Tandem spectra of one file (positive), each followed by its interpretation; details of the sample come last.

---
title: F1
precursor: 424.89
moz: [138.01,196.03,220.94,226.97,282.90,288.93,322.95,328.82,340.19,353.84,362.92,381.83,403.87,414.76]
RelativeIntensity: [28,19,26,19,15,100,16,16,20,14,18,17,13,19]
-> Likely inorganic or metal-containing ion. Estimated probability 0.65. RT 10.0 min.

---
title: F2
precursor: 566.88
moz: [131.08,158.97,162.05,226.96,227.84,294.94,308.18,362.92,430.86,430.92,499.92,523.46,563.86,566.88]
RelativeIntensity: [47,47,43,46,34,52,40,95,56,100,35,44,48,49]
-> Likely inorganic or metal-containing ion. Estimated probability 0.65. RT 8.3 min.

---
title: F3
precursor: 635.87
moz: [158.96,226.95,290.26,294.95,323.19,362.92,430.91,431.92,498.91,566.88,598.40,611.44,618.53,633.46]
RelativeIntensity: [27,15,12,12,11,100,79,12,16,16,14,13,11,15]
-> Likely inorganic or metal-containing ion. Estimated probability 0.65. RT 9.3 min.

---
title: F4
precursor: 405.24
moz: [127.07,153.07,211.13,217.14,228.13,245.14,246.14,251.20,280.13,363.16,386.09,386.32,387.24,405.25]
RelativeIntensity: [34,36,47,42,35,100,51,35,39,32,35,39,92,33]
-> Tentative composition C21H35F2O5+. A better scan would help confirm this. RT 4.3 min.

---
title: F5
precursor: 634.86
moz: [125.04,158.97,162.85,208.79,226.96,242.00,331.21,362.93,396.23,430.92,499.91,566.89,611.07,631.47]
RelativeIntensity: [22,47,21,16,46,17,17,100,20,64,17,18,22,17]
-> Likely inorganic or metal-containing ion. Estimated probability 0.65. RT 9.0 min.

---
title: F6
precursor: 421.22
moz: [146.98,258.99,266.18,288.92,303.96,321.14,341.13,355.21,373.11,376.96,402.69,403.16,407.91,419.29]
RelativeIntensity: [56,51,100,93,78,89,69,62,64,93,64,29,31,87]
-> Ion formula C18H38NaO7S+; adduct and structure open. A better scan would help confirm this. RT 6.3 min.

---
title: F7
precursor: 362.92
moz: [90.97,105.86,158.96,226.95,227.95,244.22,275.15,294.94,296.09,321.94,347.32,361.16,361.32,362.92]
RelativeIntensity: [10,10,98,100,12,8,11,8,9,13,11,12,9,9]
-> Likely inorganic or metal-containing ion. Estimated probability 0.80. RT 9.9 min.

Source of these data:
Organism: Homo sapiens
Instrument: maXis
Preparation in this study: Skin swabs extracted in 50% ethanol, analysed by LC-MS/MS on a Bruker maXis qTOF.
Sample metadata: material: facial skin swab; time: day 1
Dataset: 3D molecular analysis of skin surface Time Course -man-Face. MS/MS Data
